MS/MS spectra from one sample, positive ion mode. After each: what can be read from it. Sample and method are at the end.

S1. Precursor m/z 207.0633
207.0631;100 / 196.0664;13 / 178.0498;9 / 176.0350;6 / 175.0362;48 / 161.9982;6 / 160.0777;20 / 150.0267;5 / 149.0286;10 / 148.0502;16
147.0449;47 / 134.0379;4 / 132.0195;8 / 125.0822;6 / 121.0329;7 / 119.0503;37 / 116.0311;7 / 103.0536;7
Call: C11H11O4+; most likely C11H10O4 as [M+H]+. No structure assigned. Eluted at 2.7 min.

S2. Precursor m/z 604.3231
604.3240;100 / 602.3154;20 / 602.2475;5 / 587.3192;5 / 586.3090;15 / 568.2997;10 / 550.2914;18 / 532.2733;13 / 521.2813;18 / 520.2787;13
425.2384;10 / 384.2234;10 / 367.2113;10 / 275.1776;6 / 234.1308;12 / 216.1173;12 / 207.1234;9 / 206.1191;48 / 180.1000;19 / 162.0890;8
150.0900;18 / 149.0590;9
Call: Losses from the precursor: 3 H2O to 550.2914. Formula candidates: C31H51NNaO7S+ 0.08. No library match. Eluted at 2.6 min.

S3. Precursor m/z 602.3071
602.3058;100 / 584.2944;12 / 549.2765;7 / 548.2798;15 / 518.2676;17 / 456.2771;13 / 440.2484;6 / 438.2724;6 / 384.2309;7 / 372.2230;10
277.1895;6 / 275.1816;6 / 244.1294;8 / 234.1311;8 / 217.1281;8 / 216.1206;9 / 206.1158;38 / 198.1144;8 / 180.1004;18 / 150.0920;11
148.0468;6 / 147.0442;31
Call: Losses from the precursor: 3 H2O to 548.2798. Fragments with one fitting formula: 150.0920 C9H12NO+. No formula scored well. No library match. Eluted at 2.7 min.

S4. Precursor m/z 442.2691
442.2692;100 <C25H36N3O4+ precursor> / 440.2524;4 / 426.2473;1 / 425.2436;4 <C25H33N2O4+ (loss of NH3)> / 295.2184;1 / 294.2171;6 <C16H28N3O2+ (loss of C9H8O2)> / 278.1955;2 / 277.1902;6 <C16H25N2O2+ (loss of C9H11NO2)> / 276.2056;6 <C16H26N3O+ (loss of C9H10O3)> / 223.1445;2 <C12H19N2O2+>
220.1319;3 <C13H18NO2+> / 207.1192;5 / 206.1164;34 <C12H16NO2+> / 205.1322;7 <C12H17N2O+> / 149.0584;1 / 147.0448;1 / 112.1132;1 / 107.0511;1
Call: C25H36N3O4+; most likely C25H35N3O4 as [M+H]+. No structure assigned. Likely class: Phenols. Eluted at 2.6 min.
Ranked candidates for C25H35N3O4 [M+H]+: 0.11 NCCCCN(CCCNC(=O)CCc1ccc(O)cc1)C(=O)CCc1ccc(O)cc1 (in silico); 0.05 O=C(CCc1ccc(O)cc1)NCCCCNCCCNC(=O)CCc1ccc(O)cc1 (in silico); 0.84 none of these

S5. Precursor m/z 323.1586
321.1070;4 / 320.0114;5 / 304.1399;4 / 302.7924;5 / 222.8822;4 / 221.1965;5 / 192.1012;3 / 184.0889;4 / 183.0868;18 / 182.0795;100 <C9H12NO3+ (loss of C7H11NO2)>
166.0796;7 / 165.0729;9 / 164.0688;81 / 138.0871;3 / 136.0759;21 <C8H10NO+ (loss of C8H13NO4)> / 134.0265;4 / 132.1033;4 / 130.0679;5 / 125.0756;5 / 124.0753;21 <C7H10NO+ (loss of C9H13NO4)>
122.0553;3 / 121.0716;7
Call: Ion formula probably C16H23N2O5+. Eluted at 2.6 min.

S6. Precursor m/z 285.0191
285.0185;40 <C10H10ClN4O2S+ precursor> / 275.1360;2 / 233.0699;2 / 158.0152;3 / 157.0122;5 / 156.0107;100 <C6H6NO2S+ (loss of C4H4ClN3)> / 130.0175;5 / 108.0457;9 / 92.0500;8 <C6H6N+ (loss of C4H4ClN3O2S)>
Call: [M+H]+ of C10H9ClN4O2S; best candidate, uncertain: Sulfachloropyridazine, Nc1ccc(S(=O)(=O)Nc2ccc(Cl)nn2)cc1. Likely class: Benzene and substituted derivatives. A better scan would help confirm this. Eluted at 2.5 min.
Ranked candidates for C10H9ClN4O2S [M+H]+: 0.54 Sulfachloropyridazine, Nc1ccc(S(=O)(=O)Nc2ccc(Cl)nn2)cc1; 0.33 Sulfaclozine, Nc1ccc(S(=O)(=O)Nc2cncc(Cl)n2)cc1; 0.03 sulfachlorpyrazine, Nc1ccc(S(=O)(=O)Nc2cnc(Cl)cn2)cc1; 0.10 none of these

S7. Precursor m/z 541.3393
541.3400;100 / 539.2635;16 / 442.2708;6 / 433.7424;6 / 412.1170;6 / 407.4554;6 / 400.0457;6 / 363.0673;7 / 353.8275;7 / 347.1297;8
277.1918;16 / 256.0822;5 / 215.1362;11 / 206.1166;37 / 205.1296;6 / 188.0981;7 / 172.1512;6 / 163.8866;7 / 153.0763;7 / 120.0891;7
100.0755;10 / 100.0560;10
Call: Ion formula probably C30H45N4O5+. A better scan would help confirm this. Eluted at 2.7 min.

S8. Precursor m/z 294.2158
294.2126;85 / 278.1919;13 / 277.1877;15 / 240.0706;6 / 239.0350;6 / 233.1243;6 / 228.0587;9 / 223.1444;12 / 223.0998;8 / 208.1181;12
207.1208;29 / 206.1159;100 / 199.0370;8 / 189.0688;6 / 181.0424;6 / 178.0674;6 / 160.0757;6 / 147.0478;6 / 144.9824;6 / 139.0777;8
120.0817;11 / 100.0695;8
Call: Formula candidates: C16H28N3O2+ 0.53. The first would be C16H27N3O2 as [M+H]+. Assuming C16H28N3O2+: assigned ions: 223.1444 C12H19N2O2+, 206.1159 C12H16NO2+, 160.0757 C10H10NO+, 120.0817 C8H10N+. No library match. Eluted at 2.7 min.

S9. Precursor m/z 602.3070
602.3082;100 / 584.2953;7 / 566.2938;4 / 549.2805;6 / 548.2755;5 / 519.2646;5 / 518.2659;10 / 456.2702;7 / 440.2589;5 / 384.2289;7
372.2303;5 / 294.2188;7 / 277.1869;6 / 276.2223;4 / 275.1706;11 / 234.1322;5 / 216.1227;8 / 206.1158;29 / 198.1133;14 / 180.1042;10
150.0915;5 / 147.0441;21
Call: Losses from the precursor: H2O to 584.2953, 3 H2O to 548.2755, C6H10O5 to 440.2589. No formula scored well. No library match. Eluted at 2.6 min.

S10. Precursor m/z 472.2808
472.2788;100 <C26H38N3O5+ precursor> / 470.2646;36 / 455.2453;5 / 414.2917;5 / 324.2285;20 <C17H30N3O3+ (loss of C9H8O2)> / 307.2001;9 <C17H27N2O3+ (loss of C9H11NO2)> / 306.2109;7 / 294.2162;14 <C16H28N3O2+ (loss of C10H10O3)> / 294.0758;6 / 237.1300;5
236.1280;31 <C13H18NO3+> / 235.1377;7 / 207.1232;10 <C9H19O5+> / 206.1157;34 <C12H16NO2+> / 177.0533;8 <C10H9O3+> / 151.0736;5 / 147.0441;5 <C9H7O2+> / 145.0303;6 / 137.0574;23 / 129.1438;8
99.9898;5 / 94.0451;5
Call: Ion formula probably C26H38N3O5+. A better scan would help confirm this. Eluted at 2.6 min.

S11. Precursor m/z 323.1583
321.1380;12 / 312.1980;9 / 284.0718;9 / 276.0159;8 / 273.0790;9 / 267.2652;9 / 247.1033;8 / 240.0379;8 / 213.1624;8 / 205.0968;9 <C11H13N2O2+ (loss of C5H10O3)>
196.9037;10 / 183.0846;9 / 182.0793;100 <C9H12NO3+ (loss of C7H11NO2)> / 182.0201;8 / 181.0871;8 <C10H13O3+ (loss of C6H10N2O2)> / 177.0913;8 <C11H13O2+ (loss of C5H10N2O3)> / 168.0922;9 / 164.0697;85 <C9H10NO2+ (loss of C7H13NO3)> / 161.1343;7 / 136.0763;37 <C8H10NO+ (loss of C8H13NO4)>
135.9657;8 / 124.0753;27 <C7H10NO+ (loss of C9H13NO4)>
Call: Ion formula probably C16H23N2O5+. Eluted at 2.6 min.

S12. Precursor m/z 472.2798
472.2794;100 <C26H38N3O5+ precursor> / 470.2673;11 / 455.2636;3 / 455.1658;2 / 324.2279;3 <C17H30N3O3+ (loss of C9H8O2)> / 307.2004;5 <C17H27N2O3+ (loss of C9H11NO2)> / 306.2145;6 / 294.2161;3 <C16H28N3O2+ (loss of C10H10O3)> / 277.1851;3 / 250.1436;2 <C14H20NO3+>
237.1304;5 / 236.1271;24 <C13H18NO3+> / 235.1410;5 / 220.1330;4 <C13H18NO2+> / 207.1136;5 <C11H15N2O2+> / 206.1156;21 <C12H16NO2+> / 205.1354;2 / 179.0688;2 / 178.0853;2 <C10H12NO2+> / 138.0624;2
137.0597;10 <C8H9O2+> / 116.9361;2
Call: C26H38N3O5+; most likely C26H37N3O5 as [M+H]+. No structure assigned. Likely class: Phenols. A better scan would help confirm this. Eluted at 2.6 min.

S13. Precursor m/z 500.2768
500.2733;100 <C27H38N3O6+ precursor> / 498.2566;5 / 484.2680;3 / 444.2681;3 / 444.2279;3 / 374.0096;3 / 359.0327;3 / 326.9925;3 / 325.2352;7 / 324.2274;16 <C17H30N3O3+ (loss of C10H8O3)>
307.2049;9 <C22H27O+ (loss of C5H11N3O5)> / 304.0507;3 / 237.1288;5 / 236.1262;13 <C13H18NO3+> / 215.1442;3 <C15H19O+> / 178.0613;6 <C8H8N3O2+> / 177.0549;21 <C10H9O3+> / 145.0299;8 / 139.0374;5 / 137.0612;11
126.0672;3 / 86.1028;4
Call: C27H38N3O6+; most likely C27H37N3O6 as [M+H]+. No structure assigned. A better scan would help confirm this. Eluted at 2.8 min.
Ranked candidates for C27H37N3O6 [M+H]+: 0.08 COc1cc(C=CC(=O)NCCCCNCCCNC(=O)CCc2ccc(O)c(OC)c2)ccc1O (in silico); 0.04 COc1cc(C=CC(=O)N(CCCCN)CCCNC(=O)CCc2ccc(O)c(OC)c2)ccc1O (in silico); 0.88 none of these

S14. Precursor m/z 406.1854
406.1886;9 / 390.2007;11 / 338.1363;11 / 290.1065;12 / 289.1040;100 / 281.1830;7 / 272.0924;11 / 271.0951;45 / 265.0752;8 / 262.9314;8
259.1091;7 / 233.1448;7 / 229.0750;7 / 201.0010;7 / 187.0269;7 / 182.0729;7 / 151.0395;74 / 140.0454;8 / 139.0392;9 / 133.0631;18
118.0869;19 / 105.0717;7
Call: Fragments with one fitting formula: 118.0869 C5H12NO2+. No formula scored well. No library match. Eluted at 2.7 min.

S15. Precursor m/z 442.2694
442.2689;100 <C25H36N3O4+ precursor> / 440.2482;2 / 426.2446;1 / 425.2426;5 <C25H33N2O4+ (loss of NH3)> / 371.1959;1 / 295.2219;2 / 294.2177;5 <C16H28N3O2+ (loss of C9H8O2)> / 277.1884;7 <C16H25N2O2+ (loss of C9H11NO2)> / 276.2054;6 <C16H26N3O+ (loss of C9H10O3)> / 223.1422;3 <C12H19N2O2+>
220.1333;2 <C13H18NO2+> / 207.1210;5 / 206.1163;38 <C12H16NO2+> / 205.1326;10 <C12H17N2O+> / 149.0581;1 / 107.0524;1
Call: C25H36N3O4+; most likely C25H35N3O4 as [M+H]+. No structure assigned. Likely class: Phenols. Eluted at 2.6 min.
Ranked candidates for C25H35N3O4 [M+H]+: 0.11 NCCCCN(CCCNC(=O)CCc1ccc(O)cc1)C(=O)CCc1ccc(O)cc1 (in silico); 0.05 O=C(CCc1ccc(O)cc1)NCCCCNCCCNC(=O)CCc1ccc(O)cc1 (in silico); 0.84 none of these

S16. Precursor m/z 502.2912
502.2899;100 <C27H40N3O6+ precursor> / 482.7659;10 / 482.2687;9 / 481.0135;9 / 445.2137;10 / 444.5408;12 / 394.4706;9 / 345.0977;8 / 340.1165;11 / 335.8611;9
335.0767;10 / 324.2204;15 / 307.2023;19 <C17H27N2O3+ (loss of C10H13NO3)> / 247.0944;9 / 245.1572;8 / 236.1259;61 <C13H18NO3+> / 235.1436;8 <C13H19N2O2+> / 230.1317;12 / 206.9744;8 / 151.0728;8
143.1164;7 <C7H15N2O+> / 137.0589;33 <C8H9O2+>
Call: Ion formula probably C27H40N3O6+. A better scan would help confirm this. Eluted at 2.7 min.

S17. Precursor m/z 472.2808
472.2809;100 <C26H38N3O5+ precursor> / 470.2690;2 / 455.2538;3 <C26H35N2O5+ (loss of NH3)> / 324.2239;4 / 307.2014;7 <C17H27N2O3+ (loss of C9H11NO2)> / 306.2146;7 / 294.2189;3 / 277.1874;2 / 276.2145;3 <C14H30NO4+ (loss of C12H8N2O)> / 250.1407;2 <C9H20N3O5+>
236.1267;27 <C13H18NO3+> / 235.1393;6 / 224.1481;2 <C9H22NO5+> / 223.1479;2 <C17H19+> / 220.1271;2 <C8H18N3O4+> / 207.1234;2 / 206.1171;13 <C12H16NO2+> / 205.1314;2 / 179.0664;3 <C5H11N2O5+> / 147.0431;2 <C9H7O2+>
137.0594;7 <C8H9O2+> / 112.1128;2 <C7H14N+>
Call: Ion formula probably C26H38N3O5+. Eluted at 2.6 min.
Ranked candidates for C26H37N3O5 [M+H]+: 0.07 COc1cc(CCC(=O)NCCCN(CCCCN)C(=O)CCc2ccc(O)cc2)ccc1O (in silico); 0.03 COc1cc(CCC(=O)NCCCCNCCCNC(=O)CCc2ccc(O)cc2)ccc1O (in silico); 0.90 none of these

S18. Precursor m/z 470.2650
470.2684;100 <C26H36N3O5+ precursor> / 467.1951;12 / 458.7376;10 / 394.0345;12 / 324.2312;16 <C22H30NO+ (loss of C4H6N2O4)> / 307.1952;27 / 295.2121;16 / 294.2198;14 <C21H28N+ (loss of C5H8N2O5)> / 293.1909;12 <C21H25O+ (loss of C5H11N3O4)> / 277.1868;34
236.1242;31 <C8H18N3O5+> / 223.1342;20 <C13H19O3+> / 206.1186;25 <C12H16NO2+> / 190.1282;11 / 178.0529;11 / 177.0502;51 <C5H9N2O5+> / 164.1034;10 <C5H14N3O3+> / 147.0459;12 / 146.0326;12 / 145.0244;22 <C4H5N2O4+>
137.0649;10 / 116.0728;10
Call: C26H36N3O5+; most likely C26H35N3O5 as [M+H]+. No structure assigned. A better scan would help confirm this. Eluted at 2.6 min.

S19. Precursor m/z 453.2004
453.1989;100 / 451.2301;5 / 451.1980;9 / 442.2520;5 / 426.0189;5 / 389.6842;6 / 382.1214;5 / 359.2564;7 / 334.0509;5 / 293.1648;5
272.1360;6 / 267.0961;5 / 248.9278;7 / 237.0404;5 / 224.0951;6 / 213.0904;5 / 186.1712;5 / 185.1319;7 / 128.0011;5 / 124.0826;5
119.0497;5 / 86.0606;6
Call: The ion is C23H30N2NaO6+. This ion alone may not settle the call. Eluted at 2.8 min.

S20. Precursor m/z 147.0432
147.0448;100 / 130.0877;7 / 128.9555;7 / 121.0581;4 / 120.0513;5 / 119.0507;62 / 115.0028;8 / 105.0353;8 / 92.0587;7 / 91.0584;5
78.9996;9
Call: Ion formula probably C9H7O2+. May be an in-source fragment. Eluted at 2.7 min.

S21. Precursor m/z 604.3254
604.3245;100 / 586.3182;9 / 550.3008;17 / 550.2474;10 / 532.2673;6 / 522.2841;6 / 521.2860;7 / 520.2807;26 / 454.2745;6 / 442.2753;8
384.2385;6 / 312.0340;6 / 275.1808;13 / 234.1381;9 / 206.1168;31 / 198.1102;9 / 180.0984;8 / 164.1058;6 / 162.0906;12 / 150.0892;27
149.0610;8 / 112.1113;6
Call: Losses from the precursor: H2O to 586.3182, C6H10O5 to 442.2753. Fragments with one fitting formula: 112.1113 C7H14N+. No formula scored well. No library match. Eluted at 2.6 min.

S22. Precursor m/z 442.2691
442.2691;100 <C25H36N3O4+ precursor> / 440.2530;15 / 426.2485;2 / 425.2455;4 <C25H33N2O4+ (loss of NH3)> / 371.1977;1 / 295.2190;2 / 294.2166;9 <C16H28N3O2+ (loss of C9H8O2)> / 278.1922;2 / 277.1889;7 <C16H25N2O2+ (loss of C9H11NO2)> / 276.2054;5 <C16H26N3O+ (loss of C9H10O3)>
223.1431;2 <C12H19N2O2+> / 220.1320;5 <C13H18NO2+> / 207.1204;5 / 206.1167;37 <C12H16NO2+> / 205.1328;6 <C12H17N2O+> / 149.0587;2 <C9H9O2+> / 147.0441;5 <C9H7O2+> / 107.0502;1
Call: C25H36N3O4+; most likely C25H35N3O4 as [M+H]+. No structure assigned. Likely class: Phenols. Eluted at 2.6 min.
Ranked candidates for C25H35N3O4 [M+H]+: 0.11 NCCCCN(CCCNC(=O)CCc1ccc(O)cc1)C(=O)CCc1ccc(O)cc1 (in silico); 0.05 O=C(CCc1ccc(O)cc1)NCCCCNCCCNC(=O)CCc1ccc(O)cc1 (in silico); 0.84 none of these

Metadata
Sample origin: Homo sapiens
MS platform: impact
Sample: method: C18 reverse phase, ESI positive, Maxis Impact HD; extract: ethanol-water (9:1); material: feces; clinical group: healthy; time: day 12
Title: Malawi Legume Study
